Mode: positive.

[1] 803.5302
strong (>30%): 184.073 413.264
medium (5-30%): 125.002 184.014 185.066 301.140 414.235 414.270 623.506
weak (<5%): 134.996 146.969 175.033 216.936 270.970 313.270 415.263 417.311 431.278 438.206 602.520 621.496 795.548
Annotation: Ion formula probably C44H78NNaO8P+. What was isolated is the M+1 isotope of that ion. Confidence 0.66. Eluted at 7.4 min.

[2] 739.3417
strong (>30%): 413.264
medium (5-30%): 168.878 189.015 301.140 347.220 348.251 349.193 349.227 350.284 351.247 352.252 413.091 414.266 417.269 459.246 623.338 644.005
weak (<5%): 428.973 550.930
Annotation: No annotation. Eluted at 6.0 min.

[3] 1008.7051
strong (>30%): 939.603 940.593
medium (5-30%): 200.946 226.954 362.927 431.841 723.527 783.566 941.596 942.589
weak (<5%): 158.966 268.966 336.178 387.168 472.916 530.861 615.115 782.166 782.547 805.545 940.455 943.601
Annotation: Ion formula probably C48H104N3O14P2+. Another ion of the same compound would help confirm this. Much of the strong signal is not assigned to this ion. Eluted at 8.6 min.

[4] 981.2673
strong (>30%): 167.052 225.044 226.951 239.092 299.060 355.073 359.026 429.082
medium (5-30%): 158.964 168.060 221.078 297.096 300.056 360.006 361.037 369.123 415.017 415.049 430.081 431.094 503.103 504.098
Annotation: Reads as siloxane background ion. This scan alone may not settle the call. Confidence 0.93. Eluted at 11.9 min.

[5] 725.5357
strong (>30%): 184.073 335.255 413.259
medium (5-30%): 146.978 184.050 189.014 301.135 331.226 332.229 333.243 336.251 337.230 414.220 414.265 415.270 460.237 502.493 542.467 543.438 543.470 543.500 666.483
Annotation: Ion formula probably C41H75NO7P+. What was isolated is the M+1 isotope of that ion. Eluted at 7.0 min.

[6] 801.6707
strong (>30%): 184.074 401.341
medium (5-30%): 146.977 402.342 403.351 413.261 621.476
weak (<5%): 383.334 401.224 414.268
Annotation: Possibly a dimer of the ion at 401.341. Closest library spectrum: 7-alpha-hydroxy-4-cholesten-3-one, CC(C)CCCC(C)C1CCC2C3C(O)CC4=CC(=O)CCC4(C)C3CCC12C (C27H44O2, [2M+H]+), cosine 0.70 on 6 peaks; too weak to name it. Eluted at 8.1 min.

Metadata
Source given for the study: animalia
Mass spectrometer: maXis
Preparation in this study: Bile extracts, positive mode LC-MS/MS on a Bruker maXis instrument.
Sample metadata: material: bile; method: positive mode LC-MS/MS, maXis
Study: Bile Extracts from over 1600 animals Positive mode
